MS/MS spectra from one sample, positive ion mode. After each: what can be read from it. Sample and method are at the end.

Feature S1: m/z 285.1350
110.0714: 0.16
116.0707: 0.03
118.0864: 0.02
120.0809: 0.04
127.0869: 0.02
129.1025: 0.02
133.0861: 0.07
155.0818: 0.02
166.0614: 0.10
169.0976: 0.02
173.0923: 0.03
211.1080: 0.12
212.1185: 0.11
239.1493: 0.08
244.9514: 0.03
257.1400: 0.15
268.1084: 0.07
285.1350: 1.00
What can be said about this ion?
Tentatively CYCLO(-HIS-PHE), O=C1NC(Cc2cnc[nH]2)C(=O)NC1Cc1ccccc1 or a related isomer (C15H16N4O2, [M+H]+). tR 1.0 min.
Possible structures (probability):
- CYCLO(-HIS-PHE), O=C1NC(Cc2cnc[nH]2)C(=O)NC1Cc1ccccc1 as [M+H]+: 0.60
- Phe-his, NC(Cc1ccccc1)C(=O)NC(Cc1cnc[nH]1)C(=O)O as [M+H-H2O]+: 0.07
- other: 0.33
Annotated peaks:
- 110.0714 = C5H8N3+
- 116.0707 = C5H10NO2+
- 118.0864 = C5H12NO2+
- 120.0809 = C8H10N+
- 127.0869 = C6H11N2O+
- 155.0818 = C7H11N2O2+
- 166.0614 = C7H8N3O2+
- 169.0976 = C8H13N2O2+
- 212.1185 = C13H14N3+ (C2H3NO2 lost)
- 257.1400 = C14H17N4O+ (CO lost)
- 268.1084 = C15H14N3O2+ (NH3 lost)
- 285.1350 = C15H17N4O2+ (precursor)

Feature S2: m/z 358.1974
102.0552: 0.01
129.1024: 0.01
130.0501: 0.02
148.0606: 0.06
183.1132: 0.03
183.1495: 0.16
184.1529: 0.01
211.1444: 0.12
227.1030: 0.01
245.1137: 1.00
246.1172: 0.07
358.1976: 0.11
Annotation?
Tentatively Ile-Pro-Glu, CCC(C)C(N)C(=O)N1CCCC1C(=O)NC(CCC(=O)O)C(=O)O or a related isomer (C16H27N3O6, [M+H]+). tR 0.9 min.
Possible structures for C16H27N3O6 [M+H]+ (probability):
- Ile-Pro-Glu, CCC(C)C(N)C(=O)N1CCCC1C(=O)NC(CCC(=O)O)C(=O)O: 0.16
- Leu-Pro-Glu, CC(C)CC(N)C(=O)N1CCCC1C(=O)NC(CCC(=O)O)C(=O)O: 0.10
- other: 0.74
Annotated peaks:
- 148.0606 = C5H10NO4+
- 183.1495 = C10H19N2O+
- 211.1444 = C11H19N2O2+
- 245.1137 = C10H17N2O5+
- 358.1976 = C16H28N3O6+ (precursor)

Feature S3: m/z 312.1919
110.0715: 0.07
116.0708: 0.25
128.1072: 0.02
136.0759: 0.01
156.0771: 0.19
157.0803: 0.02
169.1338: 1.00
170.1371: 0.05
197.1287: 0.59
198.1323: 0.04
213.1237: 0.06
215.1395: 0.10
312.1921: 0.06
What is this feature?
Tentatively Pro-Val-Pro, CC(C)C(NC(=O)C1CCCN1)C(=O)N1CCCC1C(=O)O or a related isomer (C15H25N3O4, [M+H]+). tR 0.7 min.
Possible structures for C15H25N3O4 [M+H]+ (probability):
- Pro-Val-Pro, CC(C)C(NC(=O)C1CCCN1)C(=O)N1CCCC1C(=O)O: 0.42
- Val-pro-pro, CC(C)C(N)C(=O)N1CCCC1C(=O)N1CCCC1C(=O)O: 0.11
- other: 0.47
Annotated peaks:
- 110.0715 = C5H8N3+
- 116.0708 = C5H10NO2+
- 156.0771 = C6H10N3O2+
- 169.1338 = C9H17N2O+
- 197.1287 = C10H17N2O2+
- 213.1237 = C10H17N2O3+ (C5H9NO lost)
- 215.1395 = C10H19N2O3+ (C5H7NO lost)
- 312.1921 = C15H26N3O4+ (precursor)

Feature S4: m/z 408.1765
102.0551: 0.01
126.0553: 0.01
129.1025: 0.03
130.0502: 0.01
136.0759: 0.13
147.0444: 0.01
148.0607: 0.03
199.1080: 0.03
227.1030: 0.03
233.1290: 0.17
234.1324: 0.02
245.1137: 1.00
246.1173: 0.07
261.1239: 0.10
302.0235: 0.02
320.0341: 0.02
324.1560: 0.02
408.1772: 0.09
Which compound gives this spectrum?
[M+H]+ of C19H25N3O7; probably Tyr-Pro-Glu, NC(Cc1ccc(O)cc1)C(=O)N1CCCC1C(=O)NC(CCC(=O)O)C(=O)O or a near isomer. tR 0.7 min.
Possible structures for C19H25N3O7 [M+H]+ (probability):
- Tyr-Pro-Glu, NC(Cc1ccc(O)cc1)C(=O)N1CCCC1C(=O)NC(CCC(=O)O)C(=O)O: 0.76
- other: 0.24
Annotated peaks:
- 136.0759 = C8H10NO+
- 233.1290 = C13H17N2O2+
- 245.1137 = C10H17N2O5+
- 261.1239 = C14H17N2O3+
- 408.1772 = C19H26N3O7+ (precursor)

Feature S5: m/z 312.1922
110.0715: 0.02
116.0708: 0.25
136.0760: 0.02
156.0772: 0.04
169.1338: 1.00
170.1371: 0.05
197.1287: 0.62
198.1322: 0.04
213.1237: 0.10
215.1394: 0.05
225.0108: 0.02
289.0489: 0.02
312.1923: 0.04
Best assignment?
Tentatively Pro-Val-Pro, CC(C)C(NC(=O)C1CCCN1)C(=O)N1CCCC1C(=O)O or a related isomer (C15H25N3O4, [M+H]+). tR 0.9 min.
Possible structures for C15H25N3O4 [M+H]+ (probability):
- Pro-Val-Pro, CC(C)C(NC(=O)C1CCCN1)C(=O)N1CCCC1C(=O)O: 0.42
- Val-pro-pro, CC(C)C(N)C(=O)N1CCCC1C(=O)N1CCCC1C(=O)O: 0.11
- other: 0.47
Annotated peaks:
- 116.0708 = C5H10NO2+
- 169.1338 = C9H17N2O+
- 197.1287 = C10H17N2O2+
- 213.1237 = C10H17N2O3+ (C5H9NO lost)
- 215.1394 = C10H19N2O3+ (C5H7NO lost)
- 312.1923 = C15H26N3O4+ (precursor)

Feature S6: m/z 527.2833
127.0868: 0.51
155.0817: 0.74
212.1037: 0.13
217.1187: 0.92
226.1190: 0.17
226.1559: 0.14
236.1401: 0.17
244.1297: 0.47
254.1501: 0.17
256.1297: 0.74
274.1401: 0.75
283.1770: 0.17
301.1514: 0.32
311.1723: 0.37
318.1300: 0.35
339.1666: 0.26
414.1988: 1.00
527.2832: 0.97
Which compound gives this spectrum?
Ion C23H39N6O8+, likely [M+H]+ of C23H38N6O8; structure open. Class: Polypeptides. tR 1.0 min.
Possible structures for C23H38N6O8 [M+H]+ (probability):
- CC(C)C(NC(=O)C1CCCN1C(=O)CN)C(=O)NCC(=O)N1CCCC1C(=O)NC(C(=O)O)C(C)O (in silico): 0.11
- other: 0.89
Annotated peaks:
- 127.0868 = C6H11N2O+
- 155.0817 = C7H11N2O2+
- 212.1037 = C9H14N3O3+
- 217.1187 = C9H17N2O4+
- 226.1190 = C10H16N3O3+
- 226.1559 = C11H20N3O2+
- 236.1401 = C12H18N3O2+
- 244.1297 = C10H18N3O4+
- 254.1501 = C12H20N3O3+
- 256.1297 = C11H18N3O4+
- 274.1401 = C11H20N3O5+
- 283.1770 = C13H23N4O3+
- 301.1514 = C12H21N4O5+
- 311.1723 = C14H23N4O4+
- 318.1300 = C12H20N3O7+
- 339.1666 = C15H23N4O5+
- 414.1988 = C17H28N5O7+
- 527.2832 = C23H39N6O8+ (precursor)

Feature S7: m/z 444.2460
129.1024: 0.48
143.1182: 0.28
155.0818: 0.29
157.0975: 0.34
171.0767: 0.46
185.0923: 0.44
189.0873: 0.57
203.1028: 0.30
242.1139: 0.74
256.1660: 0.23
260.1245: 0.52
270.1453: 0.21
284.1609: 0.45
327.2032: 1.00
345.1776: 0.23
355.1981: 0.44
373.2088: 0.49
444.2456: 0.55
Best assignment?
Ion C19H34N5O7+, likely [M+H]+ of C19H33N5O7; structure open. tR 0.9 min.
Annotated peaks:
- 129.1024 = C6H13N2O+
- 143.1182 = C7H15N2O+
- 155.0818 = C7H11N2O2+
- 157.0975 = C7H13N2O2+
- 171.0767 = C7H11N2O3+
- 185.0923 = C8H13N2O3+
- 189.0873 = C7H13N2O4+
- 203.1028 = C8H15N2O4+
- 242.1139 = C10H16N3O4+
- 256.1660 = C12H22N3O3+
- 260.1245 = C10H18N3O5+
- 270.1453 = C12H20N3O4+
- 284.1609 = C13H22N3O4+
- 327.2032 = C15H27N4O4+
- 345.1776 = C14H25N4O6+ (C5H9NO lost)
- 355.1981 = C16H27N4O5+ (C3H7NO2 lost)
- 373.2088 = C16H29N4O6+ (C3H5NO lost)
- 444.2456 = C19H34N5O7+ (precursor)

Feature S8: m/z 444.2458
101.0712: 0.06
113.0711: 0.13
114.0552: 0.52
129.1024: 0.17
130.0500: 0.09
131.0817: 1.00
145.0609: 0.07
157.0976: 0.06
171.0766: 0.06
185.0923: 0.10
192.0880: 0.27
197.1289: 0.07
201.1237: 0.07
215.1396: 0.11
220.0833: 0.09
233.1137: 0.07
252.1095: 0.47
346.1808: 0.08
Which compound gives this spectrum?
Ion formula probably C19H34N5O7+. tR 1.0 min.
Possible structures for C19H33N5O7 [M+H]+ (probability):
- CCC(C)C(N)C(=O)NC(CCC(=O)O)C(=O)NC(C)C(=O)NC(C=O)CCC(N)=O: 0.15
- other: 0.85
Annotated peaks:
- 101.0712 = C4H9N2O+
- 113.0711 = C5H9N2O+
- 114.0552 = C5H8NO2+
- 129.1024 = C6H13N2O+
- 130.0500 = C5H8NO3+
- 131.0817 = C5H11N2O2+
- 145.0609 = C5H9N2O3+
- 157.0976 = C7H13N2O2+
- 171.0766 = C7H11N2O3+
- 185.0923 = C8H13N2O3+
- 192.0880 = C8H10N5O+
- 197.1289 = C10H17N2O2+
- 201.1237 = C9H17N2O3+
- 215.1396 = C10H19N2O3+
- 220.0833 = C9H10N5O2+
- 233.1137 = C9H17N2O5+
- 252.1095 = C10H14N5O3+

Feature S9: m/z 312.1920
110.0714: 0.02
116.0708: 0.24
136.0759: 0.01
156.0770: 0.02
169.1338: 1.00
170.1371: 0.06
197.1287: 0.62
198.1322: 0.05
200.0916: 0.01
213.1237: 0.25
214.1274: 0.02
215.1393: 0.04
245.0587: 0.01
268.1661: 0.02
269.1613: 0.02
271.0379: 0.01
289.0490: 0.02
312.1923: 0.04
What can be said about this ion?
Tentatively Pro-Val-Pro, CC(C)C(NC(=O)C1CCCN1)C(=O)N1CCCC1C(=O)O or a related isomer (C15H25N3O4, [M+H]+). tR 1.0 min.
Possible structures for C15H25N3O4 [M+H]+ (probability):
- Pro-Val-Pro, CC(C)C(NC(=O)C1CCCN1)C(=O)N1CCCC1C(=O)O: 0.42
- Val-pro-pro, CC(C)C(N)C(=O)N1CCCC1C(=O)N1CCCC1C(=O)O: 0.11
- other: 0.47
Annotated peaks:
- 116.0708 = C5H10NO2+
- 169.1338 = C9H17N2O+
- 197.1287 = C10H17N2O2+
- 213.1237 = C10H17N2O3+ (C5H9NO lost)
- 312.1923 = C15H26N3O4+ (precursor)

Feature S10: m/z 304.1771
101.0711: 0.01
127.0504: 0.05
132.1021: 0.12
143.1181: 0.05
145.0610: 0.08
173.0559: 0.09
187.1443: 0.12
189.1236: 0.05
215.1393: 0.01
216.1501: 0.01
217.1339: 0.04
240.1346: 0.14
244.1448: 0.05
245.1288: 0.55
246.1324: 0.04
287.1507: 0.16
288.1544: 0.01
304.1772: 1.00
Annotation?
Tentatively N=C(N)NCCCC1NC(=O)C(Cc2ccccc2)NC1=O or a related isomer (C15H21N5O2, [M+H]+). tR 0.9 min.
Possible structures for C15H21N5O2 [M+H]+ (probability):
- N=C(N)NCCCC1NC(=O)C(Cc2ccccc2)NC1=O: 0.63
- other: 0.37
Annotated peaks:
- 127.0504 = C5H7N2O2+
- 132.1021 = C6H14NO2+
- 143.1181 = C7H15N2O+
- 187.1443 = C9H19N2O2+
- 217.1339 = C13H17N2O+ (C2H5N3O lost)
- 244.1448 = C14H18N3O+ (CH4N2O lost)
- 245.1288 = C14H17N2O2+ (CH5N3 lost)
- 287.1507 = C15H19N4O2+ (NH3 lost)
- 304.1772 = C15H22N5O2+ (precursor)

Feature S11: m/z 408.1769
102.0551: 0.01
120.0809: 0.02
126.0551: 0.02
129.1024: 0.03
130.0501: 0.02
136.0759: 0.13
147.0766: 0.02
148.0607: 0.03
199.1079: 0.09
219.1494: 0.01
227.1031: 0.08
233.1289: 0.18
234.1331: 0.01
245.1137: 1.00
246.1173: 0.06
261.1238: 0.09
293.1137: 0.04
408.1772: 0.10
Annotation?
Tentatively Tyr-Pro-Glu, NC(Cc1ccc(O)cc1)C(=O)N1CCCC1C(=O)NC(CCC(=O)O)C(=O)O or a related isomer (C19H25N3O7, [M+H]+). tR 0.7 min.
Possible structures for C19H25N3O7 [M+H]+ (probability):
- Tyr-Pro-Glu, NC(Cc1ccc(O)cc1)C(=O)N1CCCC1C(=O)NC(CCC(=O)O)C(=O)O: 0.34
- other: 0.66
Annotated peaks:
- 136.0759 = C8H10NO+
- 199.1079 = C9H15N2O3+
- 227.1031 = C10H15N2O4+
- 233.1289 = C13H17N2O2+
- 245.1137 = C10H17N2O5+
- 261.1238 = C14H17N2O3+
- 293.1137 = C14H17N2O5+
- 408.1772 = C19H26N3O7+ (precursor)

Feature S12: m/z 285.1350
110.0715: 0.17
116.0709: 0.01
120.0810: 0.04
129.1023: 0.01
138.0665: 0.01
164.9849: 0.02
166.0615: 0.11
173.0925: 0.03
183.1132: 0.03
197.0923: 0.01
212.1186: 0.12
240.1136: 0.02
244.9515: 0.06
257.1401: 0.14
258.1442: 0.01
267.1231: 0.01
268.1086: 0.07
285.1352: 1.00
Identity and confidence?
Tentatively CYCLO(-HIS-PHE), O=C1NC(Cc2cnc[nH]2)C(=O)NC1Cc1ccccc1 or a related isomer (C15H16N4O2, [M+H]+). tR 0.8 min.
Possible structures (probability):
- CYCLO(-HIS-PHE), O=C1NC(Cc2cnc[nH]2)C(=O)NC1Cc1ccccc1 as [M+H]+: 0.65
- Phe-his, NC(Cc1ccccc1)C(=O)NC(Cc1cnc[nH]1)C(=O)O as [M+H-H2O]+: 0.07
- other: 0.28
Annotated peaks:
- 110.0715 = C5H8N3+
- 116.0709 = C5H10NO2+
- 120.0810 = C8H10N+
- 138.0665 = C6H8N3O+
- 166.0615 = C7H8N3O2+
- 212.1186 = C13H14N3+ (C2H3NO2 lost)
- 240.1136 = C14H14N3O+ (CH3NO lost)
- 257.1401 = C14H17N4O+ (CO lost)
- 268.1086 = C15H14N3O2+ (NH3 lost)
- 285.1352 = C15H17N4O2+ (precursor)

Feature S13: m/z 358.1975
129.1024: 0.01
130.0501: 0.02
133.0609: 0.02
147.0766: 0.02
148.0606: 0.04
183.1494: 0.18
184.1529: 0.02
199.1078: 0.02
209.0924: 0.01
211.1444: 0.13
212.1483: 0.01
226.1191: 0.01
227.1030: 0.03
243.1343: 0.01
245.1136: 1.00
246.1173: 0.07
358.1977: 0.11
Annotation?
Tentatively Ile-Pro-Glu, CCC(C)C(N)C(=O)N1CCCC1C(=O)NC(CCC(=O)O)C(=O)O or a related isomer (C16H27N3O6, [M+H]+). tR 1.0 min.
Possible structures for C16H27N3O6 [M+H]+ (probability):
- Ile-Pro-Glu, CCC(C)C(N)C(=O)N1CCCC1C(=O)NC(CCC(=O)O)C(=O)O: 0.16
- Leu-Pro-Glu, CC(C)CC(N)C(=O)N1CCCC1C(=O)NC(CCC(=O)O)C(=O)O: 0.10
- other: 0.74
Annotated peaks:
- 183.1494 = C10H19N2O+
- 211.1444 = C11H19N2O2+
- 245.1136 = C10H17N2O5+
- 358.1977 = C16H28N3O6+ (precursor)

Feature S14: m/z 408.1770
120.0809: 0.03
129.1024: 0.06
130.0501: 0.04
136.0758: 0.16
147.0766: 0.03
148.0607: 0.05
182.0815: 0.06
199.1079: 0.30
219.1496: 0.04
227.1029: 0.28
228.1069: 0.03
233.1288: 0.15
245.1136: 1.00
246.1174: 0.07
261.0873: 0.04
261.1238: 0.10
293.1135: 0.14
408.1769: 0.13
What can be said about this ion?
Tentatively Pro-Glu-Tyr, O=C(O)CCC(NC(=O)C1CCCN1)C(=O)NC(Cc1ccc(O)cc1)C(=O)O or a related isomer (C19H25N3O7, [M+H]+). tR 0.8 min.
Possible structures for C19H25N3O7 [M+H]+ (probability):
- Pro-Glu-Tyr, O=C(O)CCC(NC(=O)C1CCCN1)C(=O)NC(Cc1ccc(O)cc1)C(=O)O: 0.30
- other: 0.70
Annotated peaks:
- 129.1024 = C6H13N2O+
- 136.0758 = C8H10NO+
- 148.0607 = C5H10NO4+
- 182.0815 = C9H12NO3+
- 199.1079 = C9H15N2O3+
- 219.1496 = C13H19N2O+
- 227.1029 = C10H15N2O4+
- 233.1288 = C13H17N2O2+
- 245.1136 = C10H17N2O5+
- 261.1238 = C14H17N2O3+
- 293.1135 = C14H17N2O5+
- 408.1769 = C19H26N3O7+ (precursor)

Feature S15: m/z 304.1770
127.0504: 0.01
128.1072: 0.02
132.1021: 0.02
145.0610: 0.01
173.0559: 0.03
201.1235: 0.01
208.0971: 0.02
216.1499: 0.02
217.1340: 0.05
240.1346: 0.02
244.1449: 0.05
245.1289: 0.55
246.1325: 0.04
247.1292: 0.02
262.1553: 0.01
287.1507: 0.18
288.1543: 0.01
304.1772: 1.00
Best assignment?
Tentatively N=C(N)NCCCC1NC(=O)C(Cc2ccccc2)NC1=O or a related isomer (C15H21N5O2, [M+H]+). Class: Carboxylic acids and derivatives. tR 0.8 min.
Possible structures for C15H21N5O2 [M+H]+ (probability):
- N=C(N)NCCCC1NC(=O)C(Cc2ccccc2)NC1=O: 0.64
- other: 0.36
Annotated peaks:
- 132.1021 = C6H14NO2+
- 217.1340 = C13H17N2O+ (C2H5N3O lost)
- 244.1449 = C14H18N3O+ (CH4N2O lost)
- 245.1289 = C14H17N2O2+ (CH5N3 lost)
- 287.1507 = C15H19N4O2+ (NH3 lost)
- 304.1772 = C15H22N5O2+ (precursor)

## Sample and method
Species: Herbaspirillum sp. CF444
Acquired on: Q Exactive
Medium: R2A
Method: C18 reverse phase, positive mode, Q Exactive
Material: culture supernatant
Strain: Herbaspirillum sp. CF444
Extract: methanol-water (1:1)
Data set: Populus trees 153 microbial isolates
